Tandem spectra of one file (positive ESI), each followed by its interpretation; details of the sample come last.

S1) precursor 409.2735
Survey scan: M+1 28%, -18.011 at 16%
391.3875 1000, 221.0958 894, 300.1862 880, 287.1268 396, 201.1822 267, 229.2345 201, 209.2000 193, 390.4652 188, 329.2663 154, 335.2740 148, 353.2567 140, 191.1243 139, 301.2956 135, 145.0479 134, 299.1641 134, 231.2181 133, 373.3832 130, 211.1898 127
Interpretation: Ion formula probably C27H37O3+. Much of the strong signal is not assigned to this ion. RT 5885 s. Collision energy 35.

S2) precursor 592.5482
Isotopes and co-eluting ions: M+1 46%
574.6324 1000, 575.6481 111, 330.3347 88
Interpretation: Likely inorganic or metal-containing ion. A better scan would help confirm this. (p = 0.78). RT 6074 s. Collision energy 35.

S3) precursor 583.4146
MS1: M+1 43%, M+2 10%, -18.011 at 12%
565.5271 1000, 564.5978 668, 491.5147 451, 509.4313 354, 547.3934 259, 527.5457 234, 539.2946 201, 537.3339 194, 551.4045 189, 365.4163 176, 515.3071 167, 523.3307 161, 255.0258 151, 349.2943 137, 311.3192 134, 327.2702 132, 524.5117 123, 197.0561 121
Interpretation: Neutral losses: 2 H2O to 547.3934. RT 6097 s. Collision energy 35.

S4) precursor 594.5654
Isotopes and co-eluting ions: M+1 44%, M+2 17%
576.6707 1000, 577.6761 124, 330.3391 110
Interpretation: Likely inorganic or metal-containing ion. A better scan would help confirm this. (p = 0.78). RT 6288 s. Collision energy 35.

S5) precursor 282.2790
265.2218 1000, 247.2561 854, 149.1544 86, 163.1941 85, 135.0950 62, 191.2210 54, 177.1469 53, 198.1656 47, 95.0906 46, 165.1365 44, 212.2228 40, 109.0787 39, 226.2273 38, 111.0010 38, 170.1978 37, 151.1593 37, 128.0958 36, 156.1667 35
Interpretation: Ion formula probably C18H36NO+. Much of the strong signal is not assigned to this ion. RT 6288 s. Collision energy 35.

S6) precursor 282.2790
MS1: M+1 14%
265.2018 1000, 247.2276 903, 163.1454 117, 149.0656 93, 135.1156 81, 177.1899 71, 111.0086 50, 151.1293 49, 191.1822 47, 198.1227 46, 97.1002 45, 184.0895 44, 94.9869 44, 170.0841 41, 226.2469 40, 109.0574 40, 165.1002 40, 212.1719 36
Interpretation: Ion formula probably C18H36NO+. Much of the strong signal is not assigned to this ion. RT 6296 s. Collision energy 35.

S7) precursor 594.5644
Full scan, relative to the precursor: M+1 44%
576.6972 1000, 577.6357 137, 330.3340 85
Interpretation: Likely inorganic or metal-containing ion. A better scan would help confirm this. (p = 0.78). RT 6296 s. Collision energy 35.

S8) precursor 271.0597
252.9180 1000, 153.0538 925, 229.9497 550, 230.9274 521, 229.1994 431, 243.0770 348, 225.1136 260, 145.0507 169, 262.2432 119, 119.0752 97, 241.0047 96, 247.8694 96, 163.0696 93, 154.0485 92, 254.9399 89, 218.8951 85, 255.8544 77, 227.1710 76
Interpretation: Ion formula probably C15H11O5+. A better scan would help confirm this. Much of the strong signal is not assigned to this ion. RT 6315 s. Collision energy 35.

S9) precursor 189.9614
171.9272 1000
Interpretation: Likely inorganic or metal-containing ion. (p = 0.65). RT 6329 s. Collision energy 35.

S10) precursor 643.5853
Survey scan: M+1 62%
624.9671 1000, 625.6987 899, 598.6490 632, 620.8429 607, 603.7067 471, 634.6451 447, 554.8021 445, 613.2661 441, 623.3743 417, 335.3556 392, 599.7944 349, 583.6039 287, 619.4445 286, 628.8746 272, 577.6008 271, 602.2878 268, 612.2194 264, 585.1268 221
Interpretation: Likely inorganic or metal-containing ion. (p = 0.65). RT 6341 s. Collision energy 35.

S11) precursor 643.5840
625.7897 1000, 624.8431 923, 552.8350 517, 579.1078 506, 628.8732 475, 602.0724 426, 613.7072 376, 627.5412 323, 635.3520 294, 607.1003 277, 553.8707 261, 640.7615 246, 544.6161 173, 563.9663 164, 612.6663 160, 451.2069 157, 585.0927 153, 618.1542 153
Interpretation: Likely inorganic or metal-containing ion. (p = 0.65). RT 6344 s. Collision energy 35.

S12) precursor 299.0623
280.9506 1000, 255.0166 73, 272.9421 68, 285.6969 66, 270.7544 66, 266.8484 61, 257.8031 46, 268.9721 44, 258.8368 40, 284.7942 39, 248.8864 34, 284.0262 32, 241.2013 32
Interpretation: Likely inorganic or metal-containing ion. (p = 0.65). RT 6366 s. Collision energy 35.

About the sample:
Listed for the study as a whole: Petroselinum crispum, blank sample
MS platform: LTQ-FT (Thermo Fisher Scientific)
Sample metadata: tissue: shoot; treatment: cultivation shelf grown, 34S labeled; cultivar: Paramount; organism: Petroselinum crispum
Title: LC-MS analysis of parsley
